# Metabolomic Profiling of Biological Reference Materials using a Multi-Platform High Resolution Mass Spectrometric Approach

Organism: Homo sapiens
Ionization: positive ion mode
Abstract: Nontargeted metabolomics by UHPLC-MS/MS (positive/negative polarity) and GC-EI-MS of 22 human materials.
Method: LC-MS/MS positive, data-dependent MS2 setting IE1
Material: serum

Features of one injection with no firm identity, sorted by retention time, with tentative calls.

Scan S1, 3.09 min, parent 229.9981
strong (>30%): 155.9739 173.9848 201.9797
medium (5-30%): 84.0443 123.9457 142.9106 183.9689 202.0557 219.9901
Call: Likely inorganic or metal-containing ion.

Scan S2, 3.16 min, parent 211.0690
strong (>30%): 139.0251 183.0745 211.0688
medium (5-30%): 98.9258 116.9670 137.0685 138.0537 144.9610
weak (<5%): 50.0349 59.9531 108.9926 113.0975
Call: Ion formula probably C7H12N2NaO4+. Another ion of the same compound would help confirm this.

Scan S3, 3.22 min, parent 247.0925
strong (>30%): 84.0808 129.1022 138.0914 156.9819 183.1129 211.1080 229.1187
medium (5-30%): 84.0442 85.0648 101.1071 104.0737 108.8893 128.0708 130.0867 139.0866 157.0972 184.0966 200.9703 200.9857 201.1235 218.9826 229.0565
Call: Ion formula probably C9H15N2O6+. A better scan would help confirm this.

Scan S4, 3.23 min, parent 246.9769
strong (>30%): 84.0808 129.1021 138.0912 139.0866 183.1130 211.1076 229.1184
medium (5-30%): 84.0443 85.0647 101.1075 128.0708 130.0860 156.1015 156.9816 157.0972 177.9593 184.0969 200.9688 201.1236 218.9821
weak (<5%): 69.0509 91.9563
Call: Mass differences fit CO to 218.9821. No confident formula. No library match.

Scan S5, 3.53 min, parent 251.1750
strong (>30%): 73.0284 [C3H5O2+ (C11H18N2 lost)] 192.1018 [C11H14NO2+ (C3H9N lost)] 251.1752 [C14H23N2O2+ precursor]
weak (<5%): 104.1070 223.0745
Call: Ion formula probably C14H23N2O2+.
Possible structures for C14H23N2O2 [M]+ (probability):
  2-[(2S)-2-amino-3-phenylpropanoyl]oxyethyl-trimethylazanium, C[N+](C)(C)CCOC(=O)C(N)Cc1ccccc1, p=0.34
  none of these, p=0.66

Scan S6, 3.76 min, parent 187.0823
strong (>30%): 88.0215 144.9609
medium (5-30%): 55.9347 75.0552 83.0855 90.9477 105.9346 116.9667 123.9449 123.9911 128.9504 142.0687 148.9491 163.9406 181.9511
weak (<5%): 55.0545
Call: Ion formula probably C6H11N4O3+. Another ion of the same compound would help confirm this. Much of the strong signal is not assigned to this ion.

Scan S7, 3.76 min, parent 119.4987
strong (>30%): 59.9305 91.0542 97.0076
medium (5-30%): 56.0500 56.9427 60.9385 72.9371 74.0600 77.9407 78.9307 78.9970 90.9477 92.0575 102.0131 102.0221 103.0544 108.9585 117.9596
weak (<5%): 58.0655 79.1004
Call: No confident formula. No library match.

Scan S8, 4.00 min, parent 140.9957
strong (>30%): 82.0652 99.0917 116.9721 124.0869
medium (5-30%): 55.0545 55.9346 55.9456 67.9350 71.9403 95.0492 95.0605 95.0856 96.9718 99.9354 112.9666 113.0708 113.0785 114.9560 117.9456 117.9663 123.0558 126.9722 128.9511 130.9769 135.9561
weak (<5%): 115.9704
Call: Likely inorganic or metal-containing ion. A better scan would help confirm this.

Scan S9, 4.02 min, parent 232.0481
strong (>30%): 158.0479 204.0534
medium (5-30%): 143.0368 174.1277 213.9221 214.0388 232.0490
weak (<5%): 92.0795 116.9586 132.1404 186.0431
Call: Mass differences fit CO to 204.0534, C2H2O3 to 158.0479. Candidate ion formulas, none certain: C8H11ClN3O3+ 0.47; C7H11N3O4P+ 0.27. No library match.

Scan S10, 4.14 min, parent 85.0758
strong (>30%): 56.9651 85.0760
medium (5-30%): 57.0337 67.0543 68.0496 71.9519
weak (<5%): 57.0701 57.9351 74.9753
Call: Ion formula probably C4H9N2+.

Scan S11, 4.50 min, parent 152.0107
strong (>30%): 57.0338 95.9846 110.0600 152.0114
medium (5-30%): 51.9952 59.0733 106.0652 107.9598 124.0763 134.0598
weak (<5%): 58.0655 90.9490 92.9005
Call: Small ions: 57.0338 C3H5O+. No confident formula. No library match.

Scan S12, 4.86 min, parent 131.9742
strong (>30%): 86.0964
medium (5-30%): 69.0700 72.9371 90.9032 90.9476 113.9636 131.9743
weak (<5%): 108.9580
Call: Reads as iron adduct ion (FeC2H6NO2+). A better scan would help confirm this.

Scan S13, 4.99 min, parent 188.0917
strong (>30%): 70.0652 [C4H8N+ (C4H6O4 lost)] 188.0920 [C8H14NO4+ precursor]
medium (5-30%): 116.0704 [C5H10NO2+ (C3H4O2 lost)]
weak (<5%): 64.9174
Call: C8H14NO4+; most likely C8H13NO4 as [M+H]+. No structure assigned. Likely class: Carboxylic acids and derivatives.

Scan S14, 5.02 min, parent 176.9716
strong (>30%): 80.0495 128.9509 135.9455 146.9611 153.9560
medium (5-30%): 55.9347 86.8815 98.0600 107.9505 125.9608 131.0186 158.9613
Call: Likely inorganic or metal-containing ion.

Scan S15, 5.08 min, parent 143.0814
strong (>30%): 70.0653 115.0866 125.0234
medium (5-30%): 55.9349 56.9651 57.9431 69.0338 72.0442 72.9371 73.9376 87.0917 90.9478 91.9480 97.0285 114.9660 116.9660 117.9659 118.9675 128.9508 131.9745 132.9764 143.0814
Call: Ion formula C6H11N2O2+; adduct and structure open.

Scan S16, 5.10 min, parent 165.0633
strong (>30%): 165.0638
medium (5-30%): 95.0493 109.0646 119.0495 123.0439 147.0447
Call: Ion formula probably C6H10N2NaO2+. Another ion of the same compound would help confirm this.

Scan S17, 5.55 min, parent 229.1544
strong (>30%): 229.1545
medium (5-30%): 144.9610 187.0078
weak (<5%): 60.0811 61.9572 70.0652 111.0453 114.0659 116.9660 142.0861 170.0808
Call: Ion formula C11H21N2O3+; adduct and structure open. A better scan would help confirm this.

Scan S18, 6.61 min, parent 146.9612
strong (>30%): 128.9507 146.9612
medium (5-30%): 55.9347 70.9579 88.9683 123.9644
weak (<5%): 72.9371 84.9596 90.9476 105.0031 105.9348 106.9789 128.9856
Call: Likely inorganic or metal-containing ion.

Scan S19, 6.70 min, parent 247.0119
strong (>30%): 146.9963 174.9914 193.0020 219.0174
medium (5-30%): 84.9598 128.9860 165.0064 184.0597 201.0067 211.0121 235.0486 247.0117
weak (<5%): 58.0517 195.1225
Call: Likely metal adduct ion.
